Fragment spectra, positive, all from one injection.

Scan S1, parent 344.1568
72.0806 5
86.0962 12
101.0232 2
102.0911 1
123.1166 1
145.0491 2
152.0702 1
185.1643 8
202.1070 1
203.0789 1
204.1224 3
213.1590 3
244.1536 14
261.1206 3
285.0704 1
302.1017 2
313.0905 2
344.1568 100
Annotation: Ion C16H23N3NaO4+, likely [M+Na]+ of C16H23N3O4; structure open. Estimated probability 0.72. Retention time: 193 s.
Peak formulas, by exact mass: 344.1568: C16H23N3NaO4+ (precursor) | 261.1206: C12H18N2NaO3+ (C4H5NO lost) | 244.1536: C12H22NO4+ (C4HN2Na lost) | 213.1590: C11H21N2O2+ (C5H2NNaO2 lost) | 204.1224: C9H18NO4+ (C7H5N2Na lost) | 203.0789: C9H12N2NaO2+ (C7H11NO2 lost) | 202.1070: C9H16NO4+ (C7H7N2Na lost) | 185.1643: C10H21N2O+ (C6H2NNaO3 lost) | 152.0702: C8H10NO2+ (C8H13N2NaO2 lost) | 145.0491: C6H9O4+ (C10H14N3Na lost) | 102.0911: C5H12NO+ | 101.0232: C4H5O3+ | 86.0962: C5H12N+ | 72.0806: C4H10N+

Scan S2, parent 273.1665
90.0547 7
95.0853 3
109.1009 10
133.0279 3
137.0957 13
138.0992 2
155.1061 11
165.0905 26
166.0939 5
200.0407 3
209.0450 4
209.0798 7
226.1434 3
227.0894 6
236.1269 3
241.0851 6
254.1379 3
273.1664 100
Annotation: Composition C12H26NaO5+; not identified further. Another ion of the same compound would help confirm this. Retention time: 194 s.

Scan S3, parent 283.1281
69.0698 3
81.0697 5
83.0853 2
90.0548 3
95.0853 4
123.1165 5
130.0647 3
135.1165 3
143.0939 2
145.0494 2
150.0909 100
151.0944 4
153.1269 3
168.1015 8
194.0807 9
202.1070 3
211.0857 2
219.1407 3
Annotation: Ion formula probably C13H19N2O5+. A better scan would help confirm this. Estimated probability 0.81. Retention time: 188 s.
Ranked candidates for C13H15NO5 [M+NH4]+: 0.12 CC(=O)NC(C(=O)O)C(OC(C)=O)c1ccccc1 (in silico) | 0.88 something else
Peak formulas, by exact mass: 194.0807: C10H12NO3+ (C3H7NO2 lost) | 168.1015: C9H14NO2+ (C4H5NO3 lost) | 150.0909: C9H12NO+ (C4H7NO4 lost) | 81.0697: C6H9+

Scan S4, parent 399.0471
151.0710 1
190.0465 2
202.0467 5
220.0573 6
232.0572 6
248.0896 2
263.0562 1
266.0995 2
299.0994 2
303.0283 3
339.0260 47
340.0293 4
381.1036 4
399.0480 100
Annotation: Ion C15H18Cl2N2NaO5+, likely [M+Na]+ of C15H18Cl2N2O5; structure open. Another ion of the same compound would help confirm this. Estimated probability 0.71. Retention time: 198 s.
Peak formulas, by exact mass: 399.0480: C15H18Cl2N2NaO5+ (precursor) | 339.0260: C13H14Cl2N2NaO3+ (C2H4O2 lost) | 303.0283: C12H13Cl2N2O3+ (C3H5NaO2 lost) | 299.0994: C14H16N2NaO4+ (CH2Cl2O lost) | 266.0995: C11H17NNaO5+ (C4HCl2N lost) | 248.0896: C11H15NNaO4+ (C4H3Cl2NO lost) | 232.0572: C10H11NNaO4+ (C5H7Cl2NO lost) | 220.0573: C9H11NNaO4+ (C6H7Cl2NO lost)

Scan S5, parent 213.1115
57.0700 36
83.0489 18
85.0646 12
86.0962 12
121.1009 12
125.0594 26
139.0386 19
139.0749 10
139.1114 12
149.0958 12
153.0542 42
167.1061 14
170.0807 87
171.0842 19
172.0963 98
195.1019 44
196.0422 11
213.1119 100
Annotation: Mass differences fit H2O to 195.1019, CH2O2 to 167.1061, CH2O2 + H2O to 149.0958, C2H2O3 to 139.1114. By mass alone: 172.0963 C8H14NO3+, 170.0807 C8H12NO3+, 153.0542 C8H9O3+, 149.0958 C10H13O+, 139.1114 C9H15O+, 139.0386 C7H7O3+, 125.0594 C7H9O2+, 85.0646 C5H9O+, 83.0489 C5H7O+, 57.0700 C4H9+. No confident formula. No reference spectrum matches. Retention time: 187 s.

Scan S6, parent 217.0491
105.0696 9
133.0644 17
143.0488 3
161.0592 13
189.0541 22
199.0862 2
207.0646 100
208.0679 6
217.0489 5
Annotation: Composition C12H9O4+; not identified further. Much of the strong signal is not assigned to this ion. Retention time: 184 s.

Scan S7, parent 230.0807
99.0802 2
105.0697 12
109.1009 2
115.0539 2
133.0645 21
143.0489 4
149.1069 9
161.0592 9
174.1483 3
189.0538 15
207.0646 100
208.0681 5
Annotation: Composition C13H12NO3+; not identified further. Another ion of the same compound would help confirm this. Much of the strong signal is not assigned to this ion. Retention time: 185 s.

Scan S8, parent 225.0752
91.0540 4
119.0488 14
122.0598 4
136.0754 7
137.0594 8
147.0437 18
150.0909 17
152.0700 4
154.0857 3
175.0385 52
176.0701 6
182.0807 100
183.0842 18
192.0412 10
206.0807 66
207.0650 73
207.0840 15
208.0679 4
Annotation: Ion C11H13O5+, likely [M+H]+ of C11H12O5; structure open. Much of the strong signal is not assigned to this ion. Retention time: 189 s.

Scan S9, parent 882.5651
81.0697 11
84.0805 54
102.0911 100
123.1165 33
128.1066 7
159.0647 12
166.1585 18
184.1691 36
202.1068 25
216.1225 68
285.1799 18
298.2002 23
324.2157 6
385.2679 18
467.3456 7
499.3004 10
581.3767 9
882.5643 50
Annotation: By mass alone: 166.1585 C11H20N+, 159.0647 C7H11O4+, 128.1066 C7H14NO+, 102.0911 C5H12NO+, 84.0805 C5H10N+, 81.0697 C6H9+. No confident formula. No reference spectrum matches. Retention time: 186 s.

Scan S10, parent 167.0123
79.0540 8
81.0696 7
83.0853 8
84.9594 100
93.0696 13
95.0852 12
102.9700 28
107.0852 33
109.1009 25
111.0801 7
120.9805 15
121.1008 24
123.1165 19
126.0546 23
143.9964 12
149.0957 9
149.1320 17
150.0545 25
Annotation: Reads as calcium adduct ion (CaC5H7N2O2+). Estimated probability 0.54. Retention time: 193 s.

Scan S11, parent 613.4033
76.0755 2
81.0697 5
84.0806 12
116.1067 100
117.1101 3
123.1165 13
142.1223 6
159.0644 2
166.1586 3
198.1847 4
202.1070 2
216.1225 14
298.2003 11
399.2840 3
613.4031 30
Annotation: Ion C32H57N2O9+, likely [M+H]+ of C32H56N2O9; structure open. Estimated probability 0.78. Retention time: 190 s.
Peak formulas, by exact mass: 613.4031: C32H57N2O9+ (precursor) | 298.2003: C16H28NO4+ | 216.1225: C10H18NO4+ | 142.1223: C8H16NO+ | 116.1067: C6H14NO+ | 84.0806: C5H10N+ | 81.0697: C6H9+

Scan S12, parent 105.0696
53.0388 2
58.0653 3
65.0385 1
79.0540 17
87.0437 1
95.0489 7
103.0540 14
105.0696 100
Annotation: Composition C8H9+; not identified further. Retention time: 194 s.

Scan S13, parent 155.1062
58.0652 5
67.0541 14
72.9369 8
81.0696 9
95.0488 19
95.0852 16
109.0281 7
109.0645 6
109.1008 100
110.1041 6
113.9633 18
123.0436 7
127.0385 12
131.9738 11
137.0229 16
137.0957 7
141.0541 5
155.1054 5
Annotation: Composition C9H15O2+; not identified further. A better scan would help confirm this. Estimated probability 0.98. Retention time: 198 s.
Ranked candidates for C9H14O2 [M+H]+: 0.06 Octahydrocoumarin, trans-(-)-, O=C1CCC2CCCCC2O1 | 0.04 CC1=C(O)C(=O)CC(C)(C)C1 | 0.90 something else
Peak formulas, by exact mass: 155.1054: C9H15O2+ (precursor) | 137.0957: C9H13O+ (H2O lost) | 109.1008: C8H13+ (CH2O2 lost) | 109.0645: C7H9O+ (C2H6O lost) | 95.0852: C7H11+ (C2H4O2 lost) | 95.0488: C6H7O+ (C3H8O lost) | 81.0696: C6H9+ (C3H6O2 lost) | 67.0541: C5H7+ (C4H8O2 lost)

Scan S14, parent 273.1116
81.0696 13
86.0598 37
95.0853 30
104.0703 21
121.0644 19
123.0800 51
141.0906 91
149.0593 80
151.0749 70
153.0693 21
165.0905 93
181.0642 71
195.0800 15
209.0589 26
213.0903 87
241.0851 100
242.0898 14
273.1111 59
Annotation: Ion C16H17O4+, likely [M+H]+ of C16H16O4; structure open. Estimated probability 0.84. Retention time: 186 s.
Ranked candidates for C16H16O4 [M+H]+: 0.18 3,3'-dimethoxystilbene-4,4'-diol, COc1cc(C=Cc2ccc(O)c(OC)c2)ccc1O | 0.18 COc1ccc(C=Cc2ccc(OC)c(O)c2)cc1O | 0.10 COc1cc(C=Cc2cccc(OC)c2O)ccc1O | 0.54 something else
Peak formulas, by exact mass: 273.1111: C16H17O4+ (precursor) | 241.0851: C15H13O3+ (CH4O lost) | 213.0903: C14H13O2+ (C2H4O2 lost) | 209.0589: C14H9O2+ (C2H8O2 lost) | 195.0800: C14H11O+ (C2H6O3 lost) | 181.0642: C13H9O+ (C3H8O3 lost) | 165.0905: C10H13O2+ (C6H4O2 lost) | 153.0693: C12H9+ (C4H8O4 lost) | 151.0749: C9H11O2+ (C7H6O2 lost) | 149.0593: C9H9O2+ (C7H8O2 lost) | 141.0906: C8H13O2+ (C8H4O2 lost) | 123.0800: C8H11O+ (C8H6O3 lost) | 121.0644: C8H9O+ (C8H8O3 lost) | 95.0853: C7H11+ (C9H6O4 lost) | 81.0696: C6H9+ (C10H8O4 lost)

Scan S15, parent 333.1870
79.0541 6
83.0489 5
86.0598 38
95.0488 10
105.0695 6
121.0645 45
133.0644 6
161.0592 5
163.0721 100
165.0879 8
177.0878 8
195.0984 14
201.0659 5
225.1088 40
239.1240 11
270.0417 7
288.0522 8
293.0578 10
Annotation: Tentatively COCNc1nc(N(CO)COC)nc(N(COC)COC)n1 or a related isomer (C12H24N6O5, [M+H]+). A better scan would help confirm this. Estimated probability 0.50. Retention time: 201 s.
Peak formulas, by exact mass: 239.1240: C9H15N6O2+ (C3H10O3 lost) | 177.0878: C7H9N6+ (C5H16O5 lost) | 165.0879: C6H9N6+ (C6H16O5 lost) | 163.0721: C6H7N6+ (C6H18O5 lost) | 121.0645: C8H9O+ | 105.0695: C8H9+ | 95.0488: C6H7O+ | 86.0598: C4H8NO+ | 83.0489: C5H7O+ | 79.0541: C6H7+

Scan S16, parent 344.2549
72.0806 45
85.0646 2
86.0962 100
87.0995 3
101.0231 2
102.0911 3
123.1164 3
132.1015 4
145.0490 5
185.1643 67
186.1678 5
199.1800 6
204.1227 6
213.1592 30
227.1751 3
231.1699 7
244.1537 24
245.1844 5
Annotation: Tentatively Val-Leu-Ile, CCC(C)C(NC(=O)C(CC(C)C)NC(=O)C(N)C(C)C)C(=O)O or a related isomer (C17H33N3O4, [M+H]+). Likely class: Polypeptides. Estimated probability 0.52. Retention time: 190 s.
Ranked candidates for C17H33N3O4 [M+H]+: 0.06 Val-Ile-Ile, CCC(C)C(NC(=O)C(NC(=O)C(N)C(C)C)C(C)CC)C(=O)O | 0.04 Val-Ile-Leu, CCC(C)C(NC(=O)C(N)C(C)C)C(=O)NC(CC(C)C)C(=O)O | 0.03 Val-Leu-Ile, CCC(C)C(NC(=O)C(CC(C)C)NC(=O)C(N)C(C)C)C(=O)O | 0.87 something else
Peak formulas, by exact mass: 245.1844: C12H25N2O3+ (C5H9NO lost) | 244.1537: C12H22NO4+ (C5H12N2 lost) | 231.1699: C11H23N2O3+ (C6H11NO lost) | 213.1592: C11H21N2O2+ (C6H13NO2 lost) | 204.1227: C9H18NO4+ (C8H16N2 lost) | 199.1800: C11H23N2O+ (C6H11NO3 lost) | 185.1643: C10H21N2O+ (C7H13NO3 lost) | 145.0490: C6H9O4+ (C11H25N3 lost) | 86.0962: C5H12N+ | 72.0806: C4H10N+

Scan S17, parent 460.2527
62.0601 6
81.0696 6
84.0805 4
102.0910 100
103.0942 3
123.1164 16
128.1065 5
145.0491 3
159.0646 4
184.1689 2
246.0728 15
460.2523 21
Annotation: Ion formula probably C22H38NO9+. A better scan would help confirm this. Estimated probability 0.77. Retention time: 199 s.
Peak formulas, by exact mass: 460.2523: C22H38NO9+ (precursor) | 246.0728: C10H14O7+• | 159.0646: C7H11O4+ | 128.1065: C7H14NO+ | 102.0910: C5H12NO+ | 84.0805: C5H10N+ | 81.0696: C6H9+ | 62.0601: C2H8NO+

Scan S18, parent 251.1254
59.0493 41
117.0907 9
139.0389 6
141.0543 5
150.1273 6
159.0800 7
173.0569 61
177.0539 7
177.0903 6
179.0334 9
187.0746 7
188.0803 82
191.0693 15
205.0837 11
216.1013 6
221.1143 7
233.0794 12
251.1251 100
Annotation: Mass differences fit C2H6O to 205.0837. By mass alone: 141.0543 C7H9O3+, 117.0907 C6H13O2+, 59.0493 C3H7O+. No confident formula. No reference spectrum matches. Retention time: 187 s.

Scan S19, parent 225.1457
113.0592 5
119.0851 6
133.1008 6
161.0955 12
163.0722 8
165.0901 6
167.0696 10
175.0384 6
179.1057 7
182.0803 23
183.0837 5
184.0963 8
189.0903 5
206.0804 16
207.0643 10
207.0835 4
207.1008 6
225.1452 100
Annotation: Composition C11H22NaO3+; not identified further. Another ion of the same compound would help confirm this. Retention time: 197 s.

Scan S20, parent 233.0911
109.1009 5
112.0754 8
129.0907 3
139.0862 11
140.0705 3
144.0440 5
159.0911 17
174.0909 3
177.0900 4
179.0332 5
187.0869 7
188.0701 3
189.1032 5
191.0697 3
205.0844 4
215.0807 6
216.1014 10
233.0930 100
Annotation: Mass differences fit H2O to 215.0807, CH3NO to 188.0701, CH2O2 to 187.0869, C2H2O3 to 159.0911. By mass alone: 159.0911 C10H11N2+, 140.0705 C7H10NO2+, 139.0862 C7H11N2O+, 129.0907 C7H13O2+, 112.0754 C6H10NO+, 109.1009 C8H13+. No confident formula. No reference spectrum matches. Retention time: 194 s.

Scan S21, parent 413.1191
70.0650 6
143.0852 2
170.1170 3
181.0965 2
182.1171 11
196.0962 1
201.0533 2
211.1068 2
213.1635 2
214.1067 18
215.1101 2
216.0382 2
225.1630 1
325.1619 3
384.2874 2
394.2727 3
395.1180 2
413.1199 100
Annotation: Ranked ion formulas (unconfirmed): C18H25N2O5S2+ (score 0.74, explains 82%); C17H21N2O10+ (score 0.18, explains 70%). The first would be C18H24N2O5S2 as [M+H]+. If C18H25N2O5S2+: fragments: 225.1630 C17H21+, 214.1067 C10H16NO4+, 213.1635 C16H21+, 211.1068 C10H15N2O3+, 196.0962 C10H14NO3+, 182.1171 C10H16NO2+, 181.0965 C9H13N2O2+, 170.1170 C9H16NO2+, 143.0852 C11H11+, 70.0650 C4H8N+. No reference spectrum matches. Retention time: 198 s.

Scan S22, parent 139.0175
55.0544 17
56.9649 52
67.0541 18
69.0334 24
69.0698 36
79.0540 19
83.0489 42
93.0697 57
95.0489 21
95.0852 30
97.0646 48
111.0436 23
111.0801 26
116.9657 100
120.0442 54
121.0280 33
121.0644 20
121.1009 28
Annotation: By mass alone: 55.0544 C4H7+. No confident formula. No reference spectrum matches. Retention time: 193 s.

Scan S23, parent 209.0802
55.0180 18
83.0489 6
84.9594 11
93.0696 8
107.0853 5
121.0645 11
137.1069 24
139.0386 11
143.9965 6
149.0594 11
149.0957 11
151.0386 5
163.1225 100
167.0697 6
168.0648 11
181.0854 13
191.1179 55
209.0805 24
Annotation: Ion formula probably C11H13O4+. Retention time: 193 s.

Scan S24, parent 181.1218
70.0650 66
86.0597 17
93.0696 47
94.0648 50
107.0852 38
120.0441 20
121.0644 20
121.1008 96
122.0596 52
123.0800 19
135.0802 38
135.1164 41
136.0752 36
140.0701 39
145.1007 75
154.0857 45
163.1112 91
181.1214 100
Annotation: Mass differences fit H2O to 163.1112, 2 H2O to 145.1007, CH2O2 to 135.1164, C2H6O to 135.0802. By mass alone: 163.1112 C11H15O+, 136.0752 C8H10NO+, 135.1164 C10H15+, 135.0802 C9H11O+, 123.0800 C8H11O+, 122.0596 C7H8NO+, 121.0644 C8H9O+, 107.0852 C8H11+, 93.0696 C7H9+. No confident formula. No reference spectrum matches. Retention time: 192 s.

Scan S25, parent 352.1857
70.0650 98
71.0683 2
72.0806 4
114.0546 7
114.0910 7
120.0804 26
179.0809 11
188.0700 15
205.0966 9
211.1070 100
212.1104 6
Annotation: Ion formula probably C17H26N3O5+. Estimated probability 0.59. Retention time: 200 s.
Peak formulas, by exact mass: 211.1070: C10H15N2O3+ (C7H11NO2 lost) | 205.0966: C11H13N2O2+ (C6H13NO3 lost) | 188.0700: C11H10NO2+ (C6H16N2O3 lost) | 179.0809: C9H11N2O2+ (C8H15NO3 lost) | 120.0804: C8H10N+ | 114.0910: C6H12NO+ | 114.0546: C5H8NO2+ | 72.0806: C4H10N+ | 70.0650: C4H8N+

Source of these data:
Species: Alternaria
Mass spectrometer: Q Exactive
Sample: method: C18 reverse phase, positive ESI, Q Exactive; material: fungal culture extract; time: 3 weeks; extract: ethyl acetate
Title: Chemical and Genetic Fungal Diversity
